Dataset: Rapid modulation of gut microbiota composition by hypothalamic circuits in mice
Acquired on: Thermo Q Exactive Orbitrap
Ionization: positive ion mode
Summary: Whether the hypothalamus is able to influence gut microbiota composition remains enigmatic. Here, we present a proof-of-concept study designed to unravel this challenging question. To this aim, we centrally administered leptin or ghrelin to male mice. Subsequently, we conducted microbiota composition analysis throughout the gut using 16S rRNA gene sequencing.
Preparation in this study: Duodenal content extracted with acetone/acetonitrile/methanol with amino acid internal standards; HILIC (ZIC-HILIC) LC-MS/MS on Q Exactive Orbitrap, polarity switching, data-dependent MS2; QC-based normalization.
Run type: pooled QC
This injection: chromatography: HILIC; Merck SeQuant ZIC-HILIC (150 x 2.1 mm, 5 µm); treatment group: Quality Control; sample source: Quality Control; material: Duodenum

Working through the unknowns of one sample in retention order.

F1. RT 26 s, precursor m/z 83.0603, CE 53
56.0497 [100] C3H6N+ (HCN lost)
68.4412 [39]
[M+H]+ of C4H6N2; best candidate, uncertain: Fomepizole, Cc1cn[nH]c1. This scan alone may not settle the call. Estimated probability 0.60.
Possible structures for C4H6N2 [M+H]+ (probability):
Fomepizole, Cc1cn[nH]c1 0.60
4-methylimidazole, Cc1cnc[nH]1 0.08
other 0.32

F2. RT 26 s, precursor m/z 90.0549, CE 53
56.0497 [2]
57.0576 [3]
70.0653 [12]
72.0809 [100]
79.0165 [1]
Composition C3H8NO2+; not identified further. Some main peaks are unassigned, so the spectrum may be mixed.

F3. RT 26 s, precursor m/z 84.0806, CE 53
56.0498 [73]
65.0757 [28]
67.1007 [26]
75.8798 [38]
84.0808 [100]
C5H10N+; most likely C5H9N as [M+H]+. No structure assigned. The spectrum may be mixed.

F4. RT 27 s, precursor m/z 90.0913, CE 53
56.0499 [2]
57.0576 [2]
69.0021 [1]
70.0652 [10]
72.0809 [100] C4H10N+ (H2O lost)
90.0914 [54] C4H12NO+ (precursor)
[M+H]+ of C4H11NO, probably Dimethylethanolamine, CN(C)CCO. Likely class: Organonitrogen compounds. Estimated probability 0.77. The spectrum may be mixed.
Possible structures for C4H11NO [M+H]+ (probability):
Dimethylethanolamine, CN(C)CCO 0.77
other 0.23

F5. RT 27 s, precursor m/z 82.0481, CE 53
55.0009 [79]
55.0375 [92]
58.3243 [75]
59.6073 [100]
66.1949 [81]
Composition C4H5N2+; not identified further. What was isolated is the M+1 isotope of that ion.

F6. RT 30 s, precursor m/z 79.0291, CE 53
52.0186 [100] C3H2N+ (HCN lost)
61.1753 [10]
64.2841 [10]
68.9811 [9]
79.0289 [17] C4H3N2+ (precursor)
C4H3N2+; most likely C4H2N2 as [M+H]+. No structure assigned. This scan alone may not settle the call. Estimated probability 0.89.
Possible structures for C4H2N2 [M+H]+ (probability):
fumaronitrile, N#CC=CC#N 0.30
other 0.70

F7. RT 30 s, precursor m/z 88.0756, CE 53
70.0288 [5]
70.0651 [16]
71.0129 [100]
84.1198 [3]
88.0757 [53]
Composition C4H10NO+; not identified further. This scan alone may not settle the call. Some main peaks are unassigned, so the spectrum may be mixed. The spectrum may be mixed.

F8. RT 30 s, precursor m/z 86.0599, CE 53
53.0652 [4]
58.0655 [26] C3H8N+ (CO lost)
86.0600 [100] C4H8NO+ (precursor)
C4H8NO+; most likely C4H7NO as [M+H]+. No structure assigned. Estimated probability 0.78.

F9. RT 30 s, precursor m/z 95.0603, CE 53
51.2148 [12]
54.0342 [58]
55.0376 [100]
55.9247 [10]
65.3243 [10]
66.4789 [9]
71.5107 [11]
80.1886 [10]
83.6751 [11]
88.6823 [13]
Tentative composition C5H7N2+. Some main peaks are unassigned, so the spectrum may be mixed.

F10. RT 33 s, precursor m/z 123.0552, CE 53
50.9665 [7]
78.0340 [8] C5H4N+ (CH3NO lost)
80.0496 [21] C5H6N+ (HNCO lost)
92.0020 [9]
95.0608 [12] C5H7N2+ (CO lost)
96.0443 [11] C5H6NO+ (HCN lost)
123.0552 [100] C6H7N2O+ (precursor)
[M+H]+ of C6H6N2O; probably Nicotinamide, NC(=O)c1cccnc1 or a near isomer. Likely class: Pyridines and derivatives. Estimated probability 0.72.
Possible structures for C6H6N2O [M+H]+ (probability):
Nicotinamide, NC(=O)c1cccnc1 0.42
other 0.58

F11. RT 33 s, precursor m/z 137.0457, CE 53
55.0295 [12] C2H3N2+ (C3H2N2O lost)
94.0400 [13] C4H4N3+ (HNCO lost)
110.0351 [13] C4H4N3O+ (HCN lost)
119.0356 [15] C5H3N4+ (H2O lost)
137.0459 [100] C5H5N4O+ (precursor)
C5H5N4O+; most likely C5H4N4O as [M+H]+. No structure assigned. Estimated probability 0.88.
Possible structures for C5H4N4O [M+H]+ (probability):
Hypoxanthine, Oc1ncnc2nc[nH]c12 0.38
Allopurinol, Oc1ncnc2n[nH]cc12 0.06
other 0.56

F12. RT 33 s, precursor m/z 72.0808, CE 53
53.8042 [3]
54.6617 [4]
55.0547 [4] C4H7+ (NH3 lost)
55.7214 [3]
55.9700 [3]
56.0498 [11] C3H6N+ (CH4 lost)
57.0577 [29]
59.8683 [3]
60.1107 [3]
70.0654 [7]
72.0809 [100] C4H10N+ (precursor)
Composition C4H10N+; not identified further. Possibly formed in the source. Estimated probability 1.00.

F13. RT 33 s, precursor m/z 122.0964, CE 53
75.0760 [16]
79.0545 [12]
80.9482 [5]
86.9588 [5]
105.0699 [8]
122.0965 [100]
Composition C8H12N+; not identified further.

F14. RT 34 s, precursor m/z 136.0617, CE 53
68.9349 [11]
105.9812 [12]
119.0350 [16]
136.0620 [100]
Composition C5H6N5+; not identified further.

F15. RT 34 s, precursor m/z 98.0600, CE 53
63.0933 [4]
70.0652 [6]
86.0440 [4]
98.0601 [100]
Composition C5H8NO+; not identified further.

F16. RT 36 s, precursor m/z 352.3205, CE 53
55.0545 [10] C4H7+
67.0544 [18] C5H7+
70.0654 [11] C4H8N+
72.0809 [77] C4H10N+
81.0702 [15] C6H9+
85.0286 [8] C4H5O2+
90.0913 [21] C4H12NO+
142.9214 [9]
352.3209 [100] C22H42NO2+ (precursor)
Tentatively 2-(dimethylamino)ethyl (9Z,12Z)-octadeca-9,12-dienoate, CCCCCC=CCC=CCCCCCCCC(=O)OCCN(C)C or a related isomer (C22H41NO2, [M+H]+). Likely class: Fatty Acyls. Estimated probability 0.54.
Possible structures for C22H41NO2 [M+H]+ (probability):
2-(dimethylamino)ethyl (9Z,12Z)-octadeca-9,12-dienoate, CCCCCC=CCC=CCCCCCCCC(=O)OCCN(C)C 0.54
N-(1-hydroxybutan-2-yl)octadeca-9,12-dienamide, CCCCCC=CCC=CCCCCCCCC(=O)NC(CC)CO 0.05
other 0.41

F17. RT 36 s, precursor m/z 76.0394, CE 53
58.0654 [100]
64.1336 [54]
Tentative composition C2H6NO2+. This scan alone may not settle the call. Some main peaks are unassigned, so the spectrum may be mixed.

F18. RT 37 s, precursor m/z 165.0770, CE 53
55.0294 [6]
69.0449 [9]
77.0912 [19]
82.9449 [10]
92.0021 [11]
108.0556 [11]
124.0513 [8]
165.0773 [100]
Composition C7H9N4O+; not identified further. This scan alone may not settle the call.

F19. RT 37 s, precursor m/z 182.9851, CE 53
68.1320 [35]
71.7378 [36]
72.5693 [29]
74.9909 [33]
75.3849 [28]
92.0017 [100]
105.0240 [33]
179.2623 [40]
Likely inorganic or metal-containing ion. This scan alone may not settle the call. Estimated probability 0.78.
